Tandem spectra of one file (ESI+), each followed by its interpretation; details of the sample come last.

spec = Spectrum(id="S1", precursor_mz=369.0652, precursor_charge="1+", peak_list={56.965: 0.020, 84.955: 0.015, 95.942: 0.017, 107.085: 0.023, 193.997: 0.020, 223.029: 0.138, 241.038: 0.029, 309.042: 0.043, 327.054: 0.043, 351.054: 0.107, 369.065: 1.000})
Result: Mass differences fit C2H2O to 327.054. By mass alone: 107.085 C8H11+. No confident formula. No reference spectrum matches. tR 3.8 min.

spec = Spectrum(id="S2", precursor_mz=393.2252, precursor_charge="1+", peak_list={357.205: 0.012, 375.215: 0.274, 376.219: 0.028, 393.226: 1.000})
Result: [M+Na]+ of C20H34O6; best candidate, uncertain: 6-keto-PGF1a, CCCCCC(O)C=CC1C(O)CC(O)C1CC(=O)CCCCC(=O)O. Class: Fatty Acyls. tR 3.9 min.
Peak formulas, by exact mass: 375.215 = C20H32NaO5+ (loss of H2O); 393.226 = precursor
Structure candidates for C20H34O6 [M+Na]+, most likely first: 6-keto-PGF1a, CCCCCC(O)C=CC1C(O)CC(O)C1CC(=O)CCCCC(=O)O 0.65; TXB2, CCCCCC(O)C=CC1OC(O)CC(O)C1CC=CCCCC(=O)O 0.12; 19R-Hydroxy-PGE1, CC(O)CCCC(O)C=CC1C(O)CC(=O)C1CCCCCCC(=O)O 0.06; not listed 0.17

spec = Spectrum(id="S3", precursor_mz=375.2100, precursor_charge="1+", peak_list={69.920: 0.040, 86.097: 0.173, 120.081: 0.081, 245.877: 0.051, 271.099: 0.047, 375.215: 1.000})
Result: By mass alone: 120.081 C8H10N+, 86.097 C5H12N+. Often a marker: 120.081 (phenylalanine immonium), 86.097 (leucine or isoleucine immonium); isomers are possible. Candidate ion formulas, none certain: C21H31N2O2S+ 0.18. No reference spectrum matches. tR 3.9 min.

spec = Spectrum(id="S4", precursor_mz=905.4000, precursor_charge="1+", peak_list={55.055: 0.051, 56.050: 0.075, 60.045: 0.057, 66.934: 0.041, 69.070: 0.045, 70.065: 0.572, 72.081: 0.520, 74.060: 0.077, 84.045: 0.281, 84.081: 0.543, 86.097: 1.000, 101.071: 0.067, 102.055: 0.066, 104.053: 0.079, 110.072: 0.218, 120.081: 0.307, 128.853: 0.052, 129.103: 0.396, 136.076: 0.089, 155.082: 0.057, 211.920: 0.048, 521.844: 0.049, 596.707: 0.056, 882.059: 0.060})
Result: By mass alone: 155.082 C7H11N2O2+, 136.076 C8H10NO+, 129.103 C6H13N2O+, 120.081 C8H10N+, 110.072 C5H8N3+, 102.055 C4H8NO2+, 101.071 C4H9N2O+, 86.097 C5H12N+, 84.081 C5H10N+, 84.045 C4H6NO+, 74.060 C3H8NO+, 72.081 C4H10N+, 70.065 C4H8N+, 60.045 C2H6NO+, 56.050 C3H6N+, 55.055 C4H7+. Often a marker: 120.081 (phenylalanine immonium), 110.072 (histidine immonium), 86.097 (leucine or isoleucine immonium); isomers are possible. No confident formula. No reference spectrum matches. tR 3.9 min.

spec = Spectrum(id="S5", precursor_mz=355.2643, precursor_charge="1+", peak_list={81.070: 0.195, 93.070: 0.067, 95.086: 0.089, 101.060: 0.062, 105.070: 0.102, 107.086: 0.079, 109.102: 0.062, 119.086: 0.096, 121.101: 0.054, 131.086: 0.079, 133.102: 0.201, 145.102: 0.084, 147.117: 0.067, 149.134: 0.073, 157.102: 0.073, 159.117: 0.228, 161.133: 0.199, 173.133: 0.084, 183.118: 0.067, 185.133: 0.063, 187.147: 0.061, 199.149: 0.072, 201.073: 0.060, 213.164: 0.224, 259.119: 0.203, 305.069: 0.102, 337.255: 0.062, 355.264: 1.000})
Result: Mass differences fit H2O to 337.255. By mass alone: 173.133 C13H17+, 161.133 C12H17+, 159.117 C12H15+, 157.102 C12H13+, 147.117 C11H15+, 145.102 C11H13+, 133.102 C10H13+, 131.086 C10H11+, 121.101 C9H13+, 119.086 C9H11+, 109.102 C8H13+, 107.086 C8H11+, 105.070 C8H9+, 101.060 C5H9O2+, 95.086 C7H11+, 93.070 C7H9+, 81.070 C6H9+. No confident formula. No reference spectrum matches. tR 4.0 min.

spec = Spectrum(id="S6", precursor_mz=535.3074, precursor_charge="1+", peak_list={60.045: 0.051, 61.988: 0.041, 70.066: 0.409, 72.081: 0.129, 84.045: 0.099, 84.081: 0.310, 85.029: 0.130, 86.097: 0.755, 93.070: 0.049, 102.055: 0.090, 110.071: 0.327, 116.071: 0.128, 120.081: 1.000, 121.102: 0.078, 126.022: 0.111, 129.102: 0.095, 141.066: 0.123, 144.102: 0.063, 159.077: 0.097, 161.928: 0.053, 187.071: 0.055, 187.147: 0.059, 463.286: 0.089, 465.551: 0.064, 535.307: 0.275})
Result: By mass alone: 159.077 C6H11N2O3+, 144.102 C7H14NO2+, 141.066 C6H9N2O2+, 129.102 C6H13N2O+, 121.102 C9H13+, 120.081 C8H10N+, 116.071 C5H10NO2+, 110.071 C5H8N3+, 102.055 C4H8NO2+, 86.097 C5H12N+, 85.029 C4H5O2+, 84.081 C5H10N+, 84.045 C4H6NO+, 72.081 C4H10N+, 70.066 C4H8N+, 60.045 C2H6NO+. Often a marker: 120.081 (phenylalanine immonium), 110.071 (histidine immonium), 86.097 (leucine or isoleucine immonium); isomers are possible. Candidate ion formulas, none certain: C34H39N4O2+ 0.10. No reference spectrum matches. tR 4.1 min.

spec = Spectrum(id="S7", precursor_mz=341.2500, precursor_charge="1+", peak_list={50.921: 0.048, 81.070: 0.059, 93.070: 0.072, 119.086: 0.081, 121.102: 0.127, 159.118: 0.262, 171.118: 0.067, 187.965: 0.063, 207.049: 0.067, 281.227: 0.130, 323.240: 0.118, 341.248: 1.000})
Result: [M+H]+ of C20H33FO3; best candidate, uncertain: CC1(O)CCC2C3CCC4CC(O)CCC4(C)C3(F)C(O)CC21C. tR 4.1 min.
Peak formulas, by exact mass: 81.070 = C6H9+; 93.070 = C7H9+; 121.102 = C9H13+; 323.240 = C20H32FO2+ (loss of H2O); 341.248 = precursor

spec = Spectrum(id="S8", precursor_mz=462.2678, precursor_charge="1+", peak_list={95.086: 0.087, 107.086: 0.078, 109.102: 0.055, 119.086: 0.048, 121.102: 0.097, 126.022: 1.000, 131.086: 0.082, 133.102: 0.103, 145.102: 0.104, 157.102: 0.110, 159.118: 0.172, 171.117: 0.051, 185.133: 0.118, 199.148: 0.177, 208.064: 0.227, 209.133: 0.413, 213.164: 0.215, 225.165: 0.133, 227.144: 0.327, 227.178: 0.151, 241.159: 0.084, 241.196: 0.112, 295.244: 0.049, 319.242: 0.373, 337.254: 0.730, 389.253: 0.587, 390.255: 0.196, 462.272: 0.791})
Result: Candidate ion formulas, none certain: C26H40NO4S+ 0.89. Under C26H40NO4S+: peaks explained: 389.253 C24H37O2S+, 337.254 C24H33O+, 319.242 C24H31+, 241.196 C18H25+, 241.159 C17H21O+, 227.144 C16H19O+, 225.165 C17H21+, 213.164 C16H21+, 209.133 C16H17+, 208.064 C7H14NO4S+, 199.148 C15H19+, 185.133 C14H17+, 171.117 C13H15+, 159.118 C12H15+, 157.102 C12H13+, 145.102 C11H13+, 133.102 C10H13+, 131.086 C10H11+, 126.022 C2H8NO3S+, 121.102 C9H13+, 119.086 C9H11+, 109.102 C8H13+, 107.086 C8H11+, 95.086 C7H11+. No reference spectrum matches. tR 4.2 min.

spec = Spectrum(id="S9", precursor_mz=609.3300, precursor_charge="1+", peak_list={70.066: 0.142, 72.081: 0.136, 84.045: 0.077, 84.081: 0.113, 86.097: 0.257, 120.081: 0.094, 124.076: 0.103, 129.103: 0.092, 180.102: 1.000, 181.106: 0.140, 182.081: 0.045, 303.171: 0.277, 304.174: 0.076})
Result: Tentative composition C33H45N4O7+. tR 4.2 min.
Peak formulas, by exact mass: 70.066 = C4H8N+; 72.081 = C4H10N+; 84.045 = C4H6NO+; 84.081 = C5H10N+; 86.097 = C5H12N+; 120.081 = C8H10N+; 124.076 = C7H10NO+; 129.103 = C6H13N2O+; 180.102 = C10H14NO2+; 182.081 = C9H12NO3+; 303.171 = C17H23N2O3+

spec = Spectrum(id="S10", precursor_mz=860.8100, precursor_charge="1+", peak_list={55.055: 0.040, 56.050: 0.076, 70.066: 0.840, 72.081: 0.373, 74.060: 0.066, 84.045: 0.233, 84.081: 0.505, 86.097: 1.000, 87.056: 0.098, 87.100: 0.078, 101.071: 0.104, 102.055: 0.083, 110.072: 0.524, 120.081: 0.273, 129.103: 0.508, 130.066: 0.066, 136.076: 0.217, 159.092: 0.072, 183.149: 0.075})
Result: By mass alone: 159.092 C10H11N2+, 136.076 C8H10NO+, 130.066 C9H8N+, 129.103 C6H13N2O+, 120.081 C8H10N+, 110.072 C5H8N3+, 102.055 C4H8NO2+, 101.071 C4H9N2O+, 87.056 C3H7N2O+, 86.097 C5H12N+, 84.081 C5H10N+, 84.045 C4H6NO+, 74.060 C3H8NO+, 72.081 C4H10N+, 70.066 C4H8N+, 56.050 C3H6N+. Often a marker: 136.076 (tyrosine immonium), 120.081 (phenylalanine immonium), 110.072 (histidine immonium); isomers are possible. No confident formula. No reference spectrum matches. tR 4.2 min.

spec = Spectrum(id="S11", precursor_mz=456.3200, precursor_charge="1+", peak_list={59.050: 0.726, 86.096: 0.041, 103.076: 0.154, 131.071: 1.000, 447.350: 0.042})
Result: By mass alone: 131.071 C6H11O3+, 103.076 C5H11O2+, 59.050 C3H7O+. No confident formula. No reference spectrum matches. tR 4.2 min.

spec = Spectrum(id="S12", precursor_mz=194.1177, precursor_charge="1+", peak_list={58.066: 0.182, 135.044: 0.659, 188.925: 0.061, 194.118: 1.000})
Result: [M]+ of C11H16NO2; best candidate, uncertain: (4-carboxyphenyl)methyl-trimethylazanium, C[N+](C)(C)Cc1ccc(C(=O)O)cc1. tR 4.3 min.
Peak formulas, by exact mass: 58.066 = C3H8N+ (loss of C8H8O2); 135.044 = C8H7O2+ (loss of C3H9N); 194.118 = precursor
Structure candidates for C11H16NO2 [M]+, most likely first: (4-carboxyphenyl)methyl-trimethylazanium, C[N+](C)(C)Cc1ccc(C(=O)O)cc1 0.57; (3-carboxyphenyl)methyl-trimethylazanium, C[N+](C)(C)Cc1cccc(C(=O)O)c1 0.06; not listed 0.37

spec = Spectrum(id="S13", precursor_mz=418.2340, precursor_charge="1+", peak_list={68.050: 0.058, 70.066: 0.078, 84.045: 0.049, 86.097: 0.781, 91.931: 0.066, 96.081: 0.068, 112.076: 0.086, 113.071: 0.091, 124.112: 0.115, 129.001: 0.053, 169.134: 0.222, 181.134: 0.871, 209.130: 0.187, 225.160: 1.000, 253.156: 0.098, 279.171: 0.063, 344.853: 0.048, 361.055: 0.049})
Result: Candidate ion formulas, none certain: C22H32N3O5+ 0.74. Top candidate: [M+H]+ of C22H31N3O5. Under C22H32N3O5+: fragment formulas: 279.171 C15H23N2O3+, 253.156 C13H21N2O3+, 225.160 C12H21N2O2+, 209.130 C11H17N2O2+, 181.134 C10H17N2O+, 169.134 C9H17N2O+, 124.112 C8H14N+, 113.071 C5H9N2O+, 112.076 C6H10NO+, 96.081 C6H10N+, 86.097 C5H12N+, 84.045 C4H6NO+, 70.066 C4H8N+, 68.050 C4H6N+. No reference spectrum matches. tR 4.3 min.

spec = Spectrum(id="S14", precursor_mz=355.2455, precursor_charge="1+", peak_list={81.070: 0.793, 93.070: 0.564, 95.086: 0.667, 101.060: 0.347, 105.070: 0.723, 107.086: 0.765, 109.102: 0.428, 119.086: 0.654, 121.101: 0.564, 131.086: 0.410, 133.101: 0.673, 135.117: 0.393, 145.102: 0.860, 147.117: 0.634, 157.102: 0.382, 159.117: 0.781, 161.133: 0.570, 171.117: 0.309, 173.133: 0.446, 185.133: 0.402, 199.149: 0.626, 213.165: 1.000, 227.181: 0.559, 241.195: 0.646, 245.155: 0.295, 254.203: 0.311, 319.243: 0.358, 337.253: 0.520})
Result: By mass alone: 173.133 C13H17+, 171.117 C13H15+, 161.133 C12H17+, 159.117 C12H15+, 157.102 C12H13+, 147.117 C11H15+, 145.102 C11H13+, 135.117 C10H15+, 133.101 C10H13+, 131.086 C10H11+, 121.101 C9H13+, 119.086 C9H11+, 109.102 C8H13+, 107.086 C8H11+, 105.070 C8H9+, 101.060 C5H9O2+, 95.086 C7H11+, 93.070 C7H9+, 81.070 C6H9+. Candidate ion formulas, none certain: C24H35S+ 0.31. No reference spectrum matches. tR 4.3 min.

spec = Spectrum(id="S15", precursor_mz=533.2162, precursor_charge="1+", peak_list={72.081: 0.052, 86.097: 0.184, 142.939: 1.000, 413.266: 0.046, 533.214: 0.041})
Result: By mass alone: 86.097 C5H12N+, 72.081 C4H10N+. Often a marker: 86.097 (leucine or isoleucine immonium); isomers are possible. No confident formula. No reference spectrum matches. tR 4.3 min.

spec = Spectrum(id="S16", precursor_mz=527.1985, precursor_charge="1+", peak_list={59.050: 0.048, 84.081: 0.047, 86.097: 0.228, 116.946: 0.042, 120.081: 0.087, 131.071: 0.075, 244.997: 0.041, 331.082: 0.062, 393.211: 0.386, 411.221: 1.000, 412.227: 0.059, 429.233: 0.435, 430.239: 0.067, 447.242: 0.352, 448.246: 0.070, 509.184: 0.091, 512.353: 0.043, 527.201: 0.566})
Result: Mass differences fit SO3 to 447.242. By mass alone: 131.071 C6H11O3+, 120.081 C8H10N+, 86.097 C5H12N+. Often a marker: 86.097 (leucine or isoleucine immonium); isomers are possible. No confident formula. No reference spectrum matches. tR 4.3 min.

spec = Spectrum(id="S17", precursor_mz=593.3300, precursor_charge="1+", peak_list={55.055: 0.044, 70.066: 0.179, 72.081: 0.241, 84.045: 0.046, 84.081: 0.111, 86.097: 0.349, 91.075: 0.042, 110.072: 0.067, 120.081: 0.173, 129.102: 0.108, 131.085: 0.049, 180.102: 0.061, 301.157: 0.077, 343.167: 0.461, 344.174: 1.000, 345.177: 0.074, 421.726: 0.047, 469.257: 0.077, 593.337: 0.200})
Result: By mass alone: 129.102 C6H13N2O+, 120.081 C8H10N+, 110.072 C5H8N3+, 86.097 C5H12N+, 84.081 C5H10N+, 72.081 C4H10N+, 70.066 C4H8N+. Often a marker: 120.081 (phenylalanine immonium), 86.097 (leucine or isoleucine immonium), 70.066 (proline immonium); isomers are possible. Candidate ion formulas, none certain: C28H45N6O8+ 0.16. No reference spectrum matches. tR 4.4 min.

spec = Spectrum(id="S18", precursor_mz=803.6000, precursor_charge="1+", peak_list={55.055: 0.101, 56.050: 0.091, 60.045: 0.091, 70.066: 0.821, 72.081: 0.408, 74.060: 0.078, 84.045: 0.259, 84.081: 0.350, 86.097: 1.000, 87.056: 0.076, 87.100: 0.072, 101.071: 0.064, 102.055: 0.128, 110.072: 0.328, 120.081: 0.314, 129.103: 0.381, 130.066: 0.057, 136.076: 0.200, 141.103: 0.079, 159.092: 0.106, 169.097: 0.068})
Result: By mass alone: 159.092 C10H11N2+, 141.103 C7H13N2O+, 136.076 C8H10NO+, 130.066 C9H8N+, 129.103 C6H13N2O+, 120.081 C8H10N+, 110.072 C5H8N3+, 102.055 C4H8NO2+, 101.071 C4H9N2O+, 87.056 C3H7N2O+, 86.097 C5H12N+, 84.081 C5H10N+, 84.045 C4H6NO+, 74.060 C3H8NO+, 72.081 C4H10N+, 70.066 C4H8N+, 60.045 C2H6NO+, 56.050 C3H6N+, 55.055 C4H7+. Often a marker: 136.076 (tyrosine immonium), 120.081 (phenylalanine immonium), 110.072 (histidine immonium); isomers are possible. No confident formula. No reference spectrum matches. tR 4.4 min.

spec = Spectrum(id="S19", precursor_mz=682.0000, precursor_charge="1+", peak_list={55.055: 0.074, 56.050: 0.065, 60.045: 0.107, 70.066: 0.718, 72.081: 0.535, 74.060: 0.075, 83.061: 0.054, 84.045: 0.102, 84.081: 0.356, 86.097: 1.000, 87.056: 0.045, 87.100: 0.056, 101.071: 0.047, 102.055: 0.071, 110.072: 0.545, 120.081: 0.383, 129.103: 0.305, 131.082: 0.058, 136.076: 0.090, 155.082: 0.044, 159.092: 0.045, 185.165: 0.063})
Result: By mass alone: 136.076 C8H10NO+, 131.082 C5H11N2O2+, 129.103 C6H13N2O+, 120.081 C8H10N+, 110.072 C5H8N3+, 102.055 C4H8NO2+, 86.097 C5H12N+, 84.081 C5H10N+, 84.045 C4H6NO+, 83.061 C4H7N2+, 74.060 C3H8NO+, 72.081 C4H10N+, 70.066 C4H8N+, 60.045 C2H6NO+, 56.050 C3H6N+, 55.055 C4H7+. Often a marker: 120.081 (phenylalanine immonium), 110.072 (histidine immonium), 86.097 (leucine or isoleucine immonium); isomers are possible. No confident formula. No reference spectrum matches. tR 4.4 min.

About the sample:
Source: Mus musculus
Acquired on: Q Exactive
Study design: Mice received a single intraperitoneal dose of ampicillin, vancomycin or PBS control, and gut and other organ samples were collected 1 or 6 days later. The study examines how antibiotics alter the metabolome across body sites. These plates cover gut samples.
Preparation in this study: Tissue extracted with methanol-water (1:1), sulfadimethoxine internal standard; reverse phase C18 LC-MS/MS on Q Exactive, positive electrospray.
Extract: methanol-water (1:1)
Method: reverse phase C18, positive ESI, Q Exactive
Material: colon
Project: ABX 3D Mouse Plates 1-16
